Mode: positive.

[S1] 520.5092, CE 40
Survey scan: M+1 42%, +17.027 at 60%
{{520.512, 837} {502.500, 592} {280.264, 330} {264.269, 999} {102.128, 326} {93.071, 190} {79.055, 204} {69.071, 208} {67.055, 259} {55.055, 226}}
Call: The ion is C34H66NO2+. RT = 685 s.
Peaks: 520.512: precursor | 502.500: C34H64NO+ (loss of H2O) | 102.128: C6H16N+ | 93.071: C7H9+ | 79.055: C6H7+ | 69.071: C5H9+ | 67.055: C5H7+ | 55.055: C4H7+

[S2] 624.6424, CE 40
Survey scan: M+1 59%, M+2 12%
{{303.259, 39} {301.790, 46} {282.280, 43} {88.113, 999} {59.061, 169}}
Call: Small ions: 88.113 C5H14N+. Candidate ion formulas, none certain: C44H82N+, score 0.10. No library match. RT = 684 s

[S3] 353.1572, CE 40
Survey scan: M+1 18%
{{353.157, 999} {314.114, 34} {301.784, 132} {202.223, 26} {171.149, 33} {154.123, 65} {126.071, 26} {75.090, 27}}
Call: The ion is C16H26NaO7+. This ion alone may not settle the call. RT = 678 s

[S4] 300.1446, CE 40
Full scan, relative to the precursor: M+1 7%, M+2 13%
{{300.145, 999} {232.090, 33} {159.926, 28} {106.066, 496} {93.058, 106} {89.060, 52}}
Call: Candidate ion formulas, none certain: C14H22NO6+, score 0.61. If C14H22NO6+: fragment formulas: 106.066 C7H8N+, 89.060 C4H9O2+. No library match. RT = 683 s

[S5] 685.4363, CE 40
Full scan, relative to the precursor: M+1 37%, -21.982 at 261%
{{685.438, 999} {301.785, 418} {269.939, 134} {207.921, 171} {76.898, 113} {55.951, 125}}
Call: The ion is C42H63NaO4P+. This ion alone may not settle the call. RT = 684 s

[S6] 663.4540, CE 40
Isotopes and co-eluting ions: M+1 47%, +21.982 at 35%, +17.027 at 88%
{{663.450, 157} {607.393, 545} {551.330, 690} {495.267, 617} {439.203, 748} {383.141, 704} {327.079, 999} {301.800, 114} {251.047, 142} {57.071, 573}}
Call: Small ions: 57.071 C4H9+. No confident formula. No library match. RT = 682 s

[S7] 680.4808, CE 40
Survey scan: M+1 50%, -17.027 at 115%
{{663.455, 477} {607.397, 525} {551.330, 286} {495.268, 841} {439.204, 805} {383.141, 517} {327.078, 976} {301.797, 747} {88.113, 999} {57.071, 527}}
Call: Tentative composition C42H67NO4P+. RT = 680 s

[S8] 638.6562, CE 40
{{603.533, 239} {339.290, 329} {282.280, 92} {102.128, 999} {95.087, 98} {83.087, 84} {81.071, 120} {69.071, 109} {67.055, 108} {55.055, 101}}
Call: Small ions: 102.128 C6H16N+. Candidate ion formulas, none certain: C40H84N3O2+, score 0.19. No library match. The spectrum may be mixed. RT = 681 s

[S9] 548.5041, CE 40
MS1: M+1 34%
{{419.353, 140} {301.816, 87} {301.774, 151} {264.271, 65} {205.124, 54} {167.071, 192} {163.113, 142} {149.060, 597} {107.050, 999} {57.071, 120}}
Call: [M+NH4]+ of C35H62O3; probably Irganox 1076, CCCCCCCCCCCCCCCCCCOC(=O)CCc1cc(C(C)(C)C)c(O)c(C(C)(C)C)c1 or a near isomer. Likely class: Fatty Acyls. RT = 679 s.
Possible structures for C35H62O3 [M+NH4]+ (probability): 0.77 Irganox 1076, CCCCCCCCCCCCCCCCCCOC(=O)CCc1cc(C(C)(C)C)c(O)c(C(C)(C)C)c1 | 0.23 something else
Peaks: 264.271: C18H34N+ | 205.124: C13H17O2+ | 167.071: C9H11O3+ | 163.113: C11H15O+ | 149.060: C9H9O2+ | 107.050: C7H7O+ | 57.071: C4H9+

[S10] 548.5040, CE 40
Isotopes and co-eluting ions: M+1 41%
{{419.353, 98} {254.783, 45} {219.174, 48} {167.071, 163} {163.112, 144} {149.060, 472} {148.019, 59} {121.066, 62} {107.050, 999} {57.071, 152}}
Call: [M+NH4]+ of C35H62O3; probably Irganox 1076, CCCCCCCCCCCCCCCCCCOC(=O)CCc1cc(C(C)(C)C)c(O)c(C(C)(C)C)c1 or a near isomer. Likely class: Fatty Acyls. RT = 683 s.
Possible structures for C35H62O3 [M+NH4]+ (probability): 0.81 Irganox 1076, CCCCCCCCCCCCCCCCCCOC(=O)CCc1cc(C(C)(C)C)c(O)c(C(C)(C)C)c1 | 0.19 something else
Peaks: 167.071: C9H11O3+ | 163.112: C11H15O+ | 149.060: C9H9O2+ | 121.066: C8H9O+ | 107.050: C7H7O+ | 57.071: C4H9+

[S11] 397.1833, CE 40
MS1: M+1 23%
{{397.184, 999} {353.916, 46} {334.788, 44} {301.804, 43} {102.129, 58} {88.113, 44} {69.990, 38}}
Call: The ion is C18H30NaO8+. This ion alone may not settle the call. RT = 683 s

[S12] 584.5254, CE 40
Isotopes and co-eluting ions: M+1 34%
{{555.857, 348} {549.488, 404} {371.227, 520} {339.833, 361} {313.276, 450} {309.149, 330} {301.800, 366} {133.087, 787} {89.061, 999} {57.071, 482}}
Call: Tentative composition C35H70NO5+. RT = 685 s.
Peaks: 313.276: C19H37O3+ | 57.071: C4H9+

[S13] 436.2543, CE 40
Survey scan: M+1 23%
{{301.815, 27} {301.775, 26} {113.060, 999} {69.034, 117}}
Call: Tentatively C=C(C)C(=O)OCCOCCOCCOCCOCCOCCOC(=O)C(=C)C (C20H34O9, [M+NH4]+). RT = 684 s.
Possible structures for C20H34O9 [M+NH4]+ (probability): 0.68 C=C(C)C(=O)OCCOCCOCCOCCOCCOCCOC(=O)C(=C)C | 0.32 something else
Peaks: 113.060: C6H9O2+ | 69.034: C4H5O+

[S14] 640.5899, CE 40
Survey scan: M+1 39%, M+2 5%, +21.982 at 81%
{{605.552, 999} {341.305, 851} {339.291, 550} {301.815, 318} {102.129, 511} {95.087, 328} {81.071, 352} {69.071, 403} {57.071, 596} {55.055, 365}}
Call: Tentative composition C39H78NO5+. This scan alone may not settle the call. RT = 681 s.
Peaks: 339.291: C21H39O3+ | 95.087: C7H11+ | 81.071: C6H9+ | 69.071: C5H9+ | 57.071: C4H9+ | 55.055: C4H7+

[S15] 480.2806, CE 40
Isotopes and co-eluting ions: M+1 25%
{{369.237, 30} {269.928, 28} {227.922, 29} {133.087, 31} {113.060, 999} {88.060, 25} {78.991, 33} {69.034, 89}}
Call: Tentative composition C22H42NO10+. RT = 682 s.
Possible structures for C22H38O10 [M+NH4]+ (probability): 0.26 C=C(C)C(=O)OCCOCCOCCOCCOCCOCCOCCOC(=O)C(=C)C | 0.10 CCC1CC(O)C(OC2CC(O)C(OC3CC(O)C(OC(C)=O)C(C)O3)C(C)O2)C(C)O1 | 0.08 C=C(C)C(=O)OCCOC(C)OCCOCCOCCOC(C)OCCOC(=O)C(=C)C | 0.03 CCC1CC(O)C(OC2CC(O)C(OC3CC(OC(C)=O)C(O)C(C)O3)C(C)O2)C(C)O1 | 0.53 something else
Peaks: 113.060: C6H9O2+ | 69.034: C4H5O+

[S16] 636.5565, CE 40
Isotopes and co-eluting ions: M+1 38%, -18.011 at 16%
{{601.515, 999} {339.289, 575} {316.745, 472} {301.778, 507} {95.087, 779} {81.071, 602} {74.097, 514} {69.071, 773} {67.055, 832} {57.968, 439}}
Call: The ion is C39H74NO5+. RT = 683 s.
Peaks: 95.087: C7H11+ | 81.071: C6H9+ | 69.071: C5H9+ | 67.055: C5H7+

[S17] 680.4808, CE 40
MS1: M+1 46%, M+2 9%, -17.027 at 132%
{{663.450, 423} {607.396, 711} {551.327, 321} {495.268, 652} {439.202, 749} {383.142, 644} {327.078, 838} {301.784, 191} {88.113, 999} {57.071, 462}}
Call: Tentative composition C42H67NO4P+. RT = 684 s

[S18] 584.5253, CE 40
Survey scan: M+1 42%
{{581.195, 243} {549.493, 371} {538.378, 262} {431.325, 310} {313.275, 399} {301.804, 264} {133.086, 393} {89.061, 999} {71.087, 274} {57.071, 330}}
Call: Tentative composition C35H70NO5+. RT = 679 s.
Peaks: 549.493: C35H65O4+ (loss of H2O + NH3) | 313.275: C19H37O3+ | 71.087: C5H11+ | 57.071: C4H9+

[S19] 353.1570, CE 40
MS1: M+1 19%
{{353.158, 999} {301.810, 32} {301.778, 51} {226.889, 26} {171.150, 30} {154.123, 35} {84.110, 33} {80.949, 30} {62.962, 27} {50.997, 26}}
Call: The ion is C16H26NaO7+. This ion alone may not settle the call. RT = 682 s

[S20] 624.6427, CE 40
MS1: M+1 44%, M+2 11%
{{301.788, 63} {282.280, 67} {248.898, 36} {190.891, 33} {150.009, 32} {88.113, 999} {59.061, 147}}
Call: Small ions: 88.113 C5H14N+. Candidate ion formulas, none certain: C44H82N+, score 0.17. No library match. RT = 678 s

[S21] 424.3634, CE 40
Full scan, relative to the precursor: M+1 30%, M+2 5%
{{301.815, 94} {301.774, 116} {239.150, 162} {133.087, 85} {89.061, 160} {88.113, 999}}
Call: Tentative composition C22H50NO6+. Likely class: Organooxygen compounds. RT = 681 s.
Peaks: 239.150: C10H23O6+

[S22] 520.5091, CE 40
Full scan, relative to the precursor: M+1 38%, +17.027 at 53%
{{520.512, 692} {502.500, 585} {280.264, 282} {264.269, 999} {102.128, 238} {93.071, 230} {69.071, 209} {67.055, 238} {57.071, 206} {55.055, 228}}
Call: The ion is C34H66NO2+. RT = 681 s.
Peaks: 520.512: precursor | 502.500: C34H64NO+ (loss of H2O) | 102.128: C6H16N+ | 93.071: C7H9+ | 69.071: C5H9+ | 67.055: C5H7+ | 57.071: C4H9+ | 55.055: C4H7+

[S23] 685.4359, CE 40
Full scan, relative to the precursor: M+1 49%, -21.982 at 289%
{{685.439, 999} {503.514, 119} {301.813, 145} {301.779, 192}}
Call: The ion is C42H63NaO4P+. This ion alone may not settle the call. RT = 679 s

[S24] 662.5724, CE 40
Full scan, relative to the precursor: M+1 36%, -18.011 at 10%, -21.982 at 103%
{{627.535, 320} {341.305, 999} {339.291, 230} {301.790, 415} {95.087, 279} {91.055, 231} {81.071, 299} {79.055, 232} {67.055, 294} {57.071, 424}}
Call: The ion is C41H76NO5+. Likely class: Glycerolipids. RT = 681 s.
Peaks: 339.291: C21H39O3+ | 95.087: C7H11+ | 91.055: C7H7+ | 81.071: C6H9+ | 79.055: C6H7+ | 67.055: C5H7+ | 57.071: C4H9+

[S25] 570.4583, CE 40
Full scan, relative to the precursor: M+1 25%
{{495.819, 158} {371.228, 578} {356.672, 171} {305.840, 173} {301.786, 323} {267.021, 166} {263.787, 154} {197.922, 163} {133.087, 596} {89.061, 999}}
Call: The ion is C29H64NO9+. This scan alone may not settle the call. RT = 684 s

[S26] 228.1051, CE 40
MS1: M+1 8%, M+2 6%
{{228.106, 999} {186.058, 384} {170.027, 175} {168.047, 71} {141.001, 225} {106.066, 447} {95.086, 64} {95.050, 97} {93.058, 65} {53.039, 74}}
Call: Reads as metal adduct ion. RT = 682 s

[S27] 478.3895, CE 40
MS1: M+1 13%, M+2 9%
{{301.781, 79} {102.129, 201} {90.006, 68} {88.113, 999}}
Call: Tentative composition C29H52NO4+. Likely class: Steroids and steroid derivatives. RT = 682 s.
Peaks: 102.129: C6H16N+ | 88.113: C5H14N+

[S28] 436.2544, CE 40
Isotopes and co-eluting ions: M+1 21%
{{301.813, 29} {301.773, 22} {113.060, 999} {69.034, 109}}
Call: Tentatively C=C(C)C(=O)OCCOCCOCCOCCOCCOCCOC(=O)C(=C)C (C20H34O9, [M+NH4]+). Likely class: Carboxylic acids and derivatives. RT = 680 s.
Possible structures for C20H34O9 [M+NH4]+ (probability): 0.68 C=C(C)C(=O)OCCOCCOCCOCCOCCOCCOC(=O)C(=C)C | 0.32 something else
Peaks: 113.060: C6H9O2+ | 69.034: C4H5O+

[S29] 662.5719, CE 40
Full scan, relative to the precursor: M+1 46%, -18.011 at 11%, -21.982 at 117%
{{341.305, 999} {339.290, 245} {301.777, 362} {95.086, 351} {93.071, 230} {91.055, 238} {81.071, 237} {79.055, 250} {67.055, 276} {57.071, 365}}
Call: Tentative composition C39H77NNaO5+. This ion alone may not settle the call. RT = 686 s.
Peaks: 339.290: C19H40NaO3+ | 95.086: C7H11+ | 93.071: C7H9+ | 91.055: C7H7+ | 81.071: C6H9+ | 79.055: C6H7+ | 67.055: C5H7+ | 57.071: C4H9+

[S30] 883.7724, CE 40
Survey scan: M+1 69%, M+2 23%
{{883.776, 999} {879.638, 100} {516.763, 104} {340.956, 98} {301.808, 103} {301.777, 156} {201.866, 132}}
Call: The ion is C55H104NaO6+. This ion alone may not settle the call. RT = 683 s

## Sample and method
Instrument: Thermo Q Exactive HF hybrid Orbitrap
Run type: blank
Dataset: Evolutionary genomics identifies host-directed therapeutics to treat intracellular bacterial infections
